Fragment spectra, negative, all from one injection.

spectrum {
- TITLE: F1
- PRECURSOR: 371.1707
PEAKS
picco 59.0139: 999 <C2H3O2->
picco 87.0087: 254 <C3H3O3->
picco 189.1072: 193
picco 337.2748: 208
picco 338.7168: 169
}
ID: Ion formula probably C18H27O8-. The spectrum may be mixed. Retention 471 s. Energy setting: 30.

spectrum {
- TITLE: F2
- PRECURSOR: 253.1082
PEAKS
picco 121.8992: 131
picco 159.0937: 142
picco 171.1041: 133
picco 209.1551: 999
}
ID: Ion formula probably C13H17O5-. This ion alone may not settle the call. The spectrum may be mixed. Retention 471 s. Energy setting: 30.

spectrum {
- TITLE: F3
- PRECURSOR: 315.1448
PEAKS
picco 59.0137: 999 <C2H3O2->
picco 87.0088: 155 <C3H3O3->
picco 163.0957: 133
picco 167.0448: 131
picco 299.6778: 137
picco 299.9503: 123
picco 315.1457: 328 <C15H23O7- precursor>
}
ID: The ion is C15H23O7-. This scan alone may not settle the call. Retention 470 s. Energy setting: 30.

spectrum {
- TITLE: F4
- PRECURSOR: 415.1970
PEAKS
picco 57.0347: 148 <C3H5O->
picco 59.0137: 999 <C2H3O2->
picco 87.0088: 322 <C3H3O3->
picco 141.9903: 174
picco 143.0718: 163 <C7H11O3->
}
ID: Ion formula probably C20H31O9-. The spectrum may be mixed. Retention 471 s. Energy setting: 30.

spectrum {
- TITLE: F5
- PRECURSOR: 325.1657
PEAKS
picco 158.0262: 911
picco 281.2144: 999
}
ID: Ion formula probably C17H25O6-. This ion alone may not settle the call. The spectrum may be mixed. Retention 470 s. Energy setting: 30.

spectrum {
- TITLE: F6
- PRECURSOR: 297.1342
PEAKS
picco 55.0396: 729
picco 59.0142: 870 <C2H3O2->
picco 95.8699: 685
picco 215.0928: 999 <C10H15O5->
}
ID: Ion formula probably C15H21O6-. The spectrum may be mixed. Retention 470 s. Energy setting: 30.

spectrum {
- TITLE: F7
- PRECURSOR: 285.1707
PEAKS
picco 50.0693: 342
picco 59.0140: 999 <C2H3O2->
picco 82.9435: 414
picco 87.0087: 445 <C3H3O3->
picco 285.1711: 570 <C15H25O5- precursor>
}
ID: Ion formula probably C15H25O5-. The spectrum may be mixed. Retention 471 s. Energy setting: 30.

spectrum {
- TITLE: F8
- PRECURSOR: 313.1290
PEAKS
picco 54.0028: 122
picco 59.0139: 999 <C2H3O2->
picco 87.0090: 180 <C3H3O3->
picco 91.0223: 258
picco 255.1945: 163
}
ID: Ion formula probably C15H21O7-. This scan alone may not settle the call. The spectrum may be mixed. Retention 471 s. Energy setting: 30.

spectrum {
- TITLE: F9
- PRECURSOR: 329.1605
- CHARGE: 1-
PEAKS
picco 59.0139: 999 <C2H3O2->
picco 60.0183: 163
picco 87.0087: 269 <C3H3O3->
picco 143.0714: 164 <C7H11O3->
picco 329.1622: 503 <C16H25O7- precursor>
}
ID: The ion is C16H25O7-. This scan alone may not settle the call. Retention 470 s. Energy setting: 30.

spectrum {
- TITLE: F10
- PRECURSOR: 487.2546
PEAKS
picco 59.0139: 999 <C2H3O2->
picco 113.0607: 420 <C6H9O2->
picco 155.1309: 315
picco 472.4859: 329
}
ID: Ion formula probably C24H39O10-. This scan alone may not settle the call. The spectrum may be mixed. Retention 470 s. Energy setting: 30.

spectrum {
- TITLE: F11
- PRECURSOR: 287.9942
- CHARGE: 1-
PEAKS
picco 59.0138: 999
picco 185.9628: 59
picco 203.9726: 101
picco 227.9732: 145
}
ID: Mass differences fit C2H4O2 to 227.9732. Candidate ion formulas, none certain: C8H8N3O5P2- (81% of fragment height). If right, neutral C8H9N3O5P2, [M-H]-. Assuming C8H8N3O5P2-: fragments: 227.9732 C6H4N3O3P2-, 203.9726 C4H4N3O3P2-, 59.0138 C2H3O2-. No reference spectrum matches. Retention 470 s. Energy setting: 30.

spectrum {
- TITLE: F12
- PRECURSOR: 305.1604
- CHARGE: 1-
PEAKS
picco 54.9118: 191
picco 57.0343: 265 <C3H5O->
picco 59.0139: 999 <C2H3O2->
picco 113.0606: 428 <C6H9O2->
picco 141.0174: 428
}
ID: The ion is C14H25O7-. This scan alone may not settle the call. Retention 471 s. Energy setting: 30.

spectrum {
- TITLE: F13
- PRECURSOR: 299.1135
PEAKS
picco 59.0139: 999 <C2H3O2->
picco 87.0089: 682 <C3H3O3->
picco 99.9713: 314
picco 121.0314: 326
picco 217.0028: 324
picco 299.1119: 480 <C14H19O7- precursor>
}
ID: Ion formula probably C14H19O7-. The spectrum may be mixed. Retention 471 s. Energy setting: 30.

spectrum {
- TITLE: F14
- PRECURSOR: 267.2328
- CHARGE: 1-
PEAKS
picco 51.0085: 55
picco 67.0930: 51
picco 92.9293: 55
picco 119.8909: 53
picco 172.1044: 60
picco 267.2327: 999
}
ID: The ion is C17H31O2-. This scan alone may not settle the call. Retention 470 s. Energy setting: 30.

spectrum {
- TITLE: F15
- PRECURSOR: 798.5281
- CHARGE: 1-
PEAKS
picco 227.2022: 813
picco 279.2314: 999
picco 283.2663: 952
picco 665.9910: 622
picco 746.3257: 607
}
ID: Ion formula probably C43H77NO10P-. Retention 470 s. Energy setting: 30.

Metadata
Source: Caenorhabditis elegans
MS platform: Thermo Orbitrap ID-X Tribrid
Sample: time: day 1 adult; material: whole worms (day 1 adults); genotype: wild type; method: negative mode lipidomics, C18; medium: NGM plates with OP50, 51 mM NaCl; sample source: C.Elegans tissue
Title: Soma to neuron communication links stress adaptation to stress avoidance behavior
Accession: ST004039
